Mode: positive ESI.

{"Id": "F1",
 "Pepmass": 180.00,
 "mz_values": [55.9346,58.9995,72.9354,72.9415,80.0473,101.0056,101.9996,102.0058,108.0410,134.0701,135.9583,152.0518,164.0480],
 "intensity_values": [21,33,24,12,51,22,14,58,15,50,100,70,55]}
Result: Likely inorganic or metal-containing ion. A better scan would help confirm this. tR 85 s.

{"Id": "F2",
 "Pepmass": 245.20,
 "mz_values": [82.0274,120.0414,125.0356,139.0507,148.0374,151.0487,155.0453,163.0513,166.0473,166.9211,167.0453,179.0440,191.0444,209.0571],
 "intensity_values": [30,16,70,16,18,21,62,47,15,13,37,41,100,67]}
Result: Likely inorganic or metal-containing ion. A better scan would help confirm this. tR 85 s.

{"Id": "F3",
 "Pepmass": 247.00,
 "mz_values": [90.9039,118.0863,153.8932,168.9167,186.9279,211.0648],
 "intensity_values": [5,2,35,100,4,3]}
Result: Likely inorganic or metal-containing ion. tR 85 s.

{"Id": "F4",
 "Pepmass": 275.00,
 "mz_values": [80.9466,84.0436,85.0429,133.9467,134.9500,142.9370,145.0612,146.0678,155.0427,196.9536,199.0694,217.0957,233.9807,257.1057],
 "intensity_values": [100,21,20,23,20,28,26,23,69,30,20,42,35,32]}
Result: Likely inorganic or metal-containing ion. A better scan would help confirm this. The spectrum may be mixed. tR 85 s.

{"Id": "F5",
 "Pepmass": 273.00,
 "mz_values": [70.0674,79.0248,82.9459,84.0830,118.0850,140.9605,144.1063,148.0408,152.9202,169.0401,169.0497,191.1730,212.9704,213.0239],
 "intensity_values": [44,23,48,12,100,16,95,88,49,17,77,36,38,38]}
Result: Likely inorganic or metal-containing ion. A better scan would help confirm this. tR 85 s.

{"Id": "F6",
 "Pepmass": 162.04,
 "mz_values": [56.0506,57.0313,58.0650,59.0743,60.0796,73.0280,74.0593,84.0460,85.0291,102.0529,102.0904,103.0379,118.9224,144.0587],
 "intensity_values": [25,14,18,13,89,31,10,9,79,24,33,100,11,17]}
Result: Small ions: 73.0280 C3H5O2+, 58.0650 C3H8N+. Formula: undetermined. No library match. tR 86 s.

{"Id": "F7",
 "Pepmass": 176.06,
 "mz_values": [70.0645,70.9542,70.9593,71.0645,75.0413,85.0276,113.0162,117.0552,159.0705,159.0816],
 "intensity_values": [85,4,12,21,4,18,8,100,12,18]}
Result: Likely inorganic or metal-containing ion. A better scan would help confirm this. tR 86 s.

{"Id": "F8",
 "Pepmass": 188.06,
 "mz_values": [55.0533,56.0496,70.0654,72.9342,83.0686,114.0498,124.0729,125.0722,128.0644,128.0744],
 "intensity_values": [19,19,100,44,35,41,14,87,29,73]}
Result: Likely inorganic or metal-containing ion. A better scan would help confirm this. tR 86 s.

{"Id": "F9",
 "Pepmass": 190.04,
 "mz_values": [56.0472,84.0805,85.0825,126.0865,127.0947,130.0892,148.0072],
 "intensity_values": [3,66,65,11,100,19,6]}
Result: Likely inorganic or metal-containing ion. A better scan would help confirm this. tR 86 s.

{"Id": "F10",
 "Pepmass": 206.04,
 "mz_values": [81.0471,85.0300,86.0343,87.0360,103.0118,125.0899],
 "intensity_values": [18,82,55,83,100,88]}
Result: Likely inorganic or metal-containing ion. A better scan would help confirm this. tR 86 s.

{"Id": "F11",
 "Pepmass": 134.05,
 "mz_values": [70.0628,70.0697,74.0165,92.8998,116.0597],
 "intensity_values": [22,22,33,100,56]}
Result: Likely inorganic or metal-containing ion. A better scan would help confirm this. tR 86 s.

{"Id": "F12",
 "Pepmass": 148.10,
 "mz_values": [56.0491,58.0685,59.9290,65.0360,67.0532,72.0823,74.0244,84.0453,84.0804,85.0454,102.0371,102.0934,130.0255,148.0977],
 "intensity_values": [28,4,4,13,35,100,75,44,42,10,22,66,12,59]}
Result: Likely inorganic or metal-containing ion. A better scan would help confirm this. tR 86 s.

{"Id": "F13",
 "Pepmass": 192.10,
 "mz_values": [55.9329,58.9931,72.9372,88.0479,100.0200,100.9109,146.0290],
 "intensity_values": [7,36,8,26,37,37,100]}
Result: Likely inorganic or metal-containing ion. A better scan would help confirm this. tR 86 s.

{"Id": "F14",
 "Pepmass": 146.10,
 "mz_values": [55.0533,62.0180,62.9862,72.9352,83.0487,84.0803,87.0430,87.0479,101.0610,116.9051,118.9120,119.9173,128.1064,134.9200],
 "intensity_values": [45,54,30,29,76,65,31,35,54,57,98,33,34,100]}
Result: Likely inorganic or metal-containing ion. A better scan would help confirm this. tR 87 s.

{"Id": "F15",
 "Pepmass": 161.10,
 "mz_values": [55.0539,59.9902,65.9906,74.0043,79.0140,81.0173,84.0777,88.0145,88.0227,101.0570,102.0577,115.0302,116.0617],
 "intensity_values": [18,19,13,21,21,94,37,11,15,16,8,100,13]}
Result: Likely inorganic or metal-containing ion. A better scan would help confirm this. tR 87 s.

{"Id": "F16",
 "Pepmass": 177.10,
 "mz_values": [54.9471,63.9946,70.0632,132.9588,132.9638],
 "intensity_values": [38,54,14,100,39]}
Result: Likely inorganic or metal-containing ion. A better scan would help confirm this. tR 87 s.

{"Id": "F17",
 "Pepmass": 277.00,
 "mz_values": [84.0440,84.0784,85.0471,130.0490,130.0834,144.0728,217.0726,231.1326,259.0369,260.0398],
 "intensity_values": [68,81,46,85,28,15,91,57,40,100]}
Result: Likely inorganic or metal-containing ion. A better scan would help confirm this. tR 87 s.

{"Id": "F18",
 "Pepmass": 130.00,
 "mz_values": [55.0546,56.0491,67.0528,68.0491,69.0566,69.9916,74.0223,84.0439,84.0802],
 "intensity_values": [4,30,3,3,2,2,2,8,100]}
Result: Likely inorganic or metal-containing ion. A better scan would help confirm this. tR 87 s.

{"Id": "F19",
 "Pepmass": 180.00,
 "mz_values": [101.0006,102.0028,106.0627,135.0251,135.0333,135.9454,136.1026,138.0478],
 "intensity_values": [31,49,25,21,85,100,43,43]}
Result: Likely inorganic or metal-containing ion. A better scan would help confirm this. tR 87 s.

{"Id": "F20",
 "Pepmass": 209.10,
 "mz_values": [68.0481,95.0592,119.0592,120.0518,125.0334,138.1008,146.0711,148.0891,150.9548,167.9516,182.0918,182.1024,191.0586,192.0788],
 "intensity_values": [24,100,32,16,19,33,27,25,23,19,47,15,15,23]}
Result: Likely inorganic or metal-containing ion. A better scan would help confirm this. The spectrum may be mixed. tR 88 s.

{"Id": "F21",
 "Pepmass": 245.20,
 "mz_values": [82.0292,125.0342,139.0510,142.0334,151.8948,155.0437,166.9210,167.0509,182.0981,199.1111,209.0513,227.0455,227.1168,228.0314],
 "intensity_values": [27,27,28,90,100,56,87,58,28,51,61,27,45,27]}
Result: Likely inorganic or metal-containing ion. A better scan would help confirm this. tR 88 s.

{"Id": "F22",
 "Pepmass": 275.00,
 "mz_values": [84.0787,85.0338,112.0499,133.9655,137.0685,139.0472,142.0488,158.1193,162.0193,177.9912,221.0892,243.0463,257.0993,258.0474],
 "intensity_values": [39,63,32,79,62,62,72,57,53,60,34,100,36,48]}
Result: Likely inorganic or metal-containing ion. A better scan would help confirm this. The spectrum may be mixed. tR 88 s.

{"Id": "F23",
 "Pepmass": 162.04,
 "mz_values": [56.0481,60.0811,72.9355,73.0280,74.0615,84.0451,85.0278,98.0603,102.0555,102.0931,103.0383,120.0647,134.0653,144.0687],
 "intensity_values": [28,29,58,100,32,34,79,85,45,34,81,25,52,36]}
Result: Small ions: 73.0280 C3H5O2+. Formula: undetermined. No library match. tR 88 s.

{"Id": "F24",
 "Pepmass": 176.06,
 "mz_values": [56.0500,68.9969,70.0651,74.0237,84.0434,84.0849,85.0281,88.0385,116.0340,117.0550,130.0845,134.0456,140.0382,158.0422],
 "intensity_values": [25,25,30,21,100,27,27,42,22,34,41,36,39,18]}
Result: Likely inorganic or metal-containing ion. A better scan would help confirm this. tR 88 s.

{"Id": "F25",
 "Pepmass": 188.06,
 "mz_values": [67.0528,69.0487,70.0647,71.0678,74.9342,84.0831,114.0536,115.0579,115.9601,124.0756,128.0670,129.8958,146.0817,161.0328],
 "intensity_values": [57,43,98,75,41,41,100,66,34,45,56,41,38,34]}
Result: Likely inorganic or metal-containing ion. A better scan would help confirm this. tR 89 s.

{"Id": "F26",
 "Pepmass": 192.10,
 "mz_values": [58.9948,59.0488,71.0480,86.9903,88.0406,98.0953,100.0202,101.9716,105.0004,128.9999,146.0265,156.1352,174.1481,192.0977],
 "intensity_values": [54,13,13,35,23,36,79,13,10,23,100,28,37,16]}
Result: Likely inorganic or metal-containing ion. A better scan would help confirm this. tR 89 s.

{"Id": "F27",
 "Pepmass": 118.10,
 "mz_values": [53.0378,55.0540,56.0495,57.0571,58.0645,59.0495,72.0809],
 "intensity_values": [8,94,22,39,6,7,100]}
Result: Small ions: 59.0495 C3H7O+. Formula: undetermined. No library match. tR 89 s.

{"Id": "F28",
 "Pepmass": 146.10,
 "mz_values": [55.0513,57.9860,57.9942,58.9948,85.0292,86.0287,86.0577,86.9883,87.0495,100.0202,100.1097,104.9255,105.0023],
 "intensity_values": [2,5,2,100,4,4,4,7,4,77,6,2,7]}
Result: Likely inorganic or metal-containing ion. A better scan would help confirm this. tR 89 s.

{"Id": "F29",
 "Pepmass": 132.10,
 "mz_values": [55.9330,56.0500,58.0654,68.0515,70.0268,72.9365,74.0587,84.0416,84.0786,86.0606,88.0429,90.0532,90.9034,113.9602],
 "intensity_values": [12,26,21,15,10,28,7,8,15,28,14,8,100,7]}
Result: Small ions: 58.0654 C3H8N+. Formula: undetermined. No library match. The spectrum may be mixed. tR 89 s.

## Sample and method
Organism or sample type: Mus musculus
Instrument: ABI Sciex 5600 TripleTOF
Sample: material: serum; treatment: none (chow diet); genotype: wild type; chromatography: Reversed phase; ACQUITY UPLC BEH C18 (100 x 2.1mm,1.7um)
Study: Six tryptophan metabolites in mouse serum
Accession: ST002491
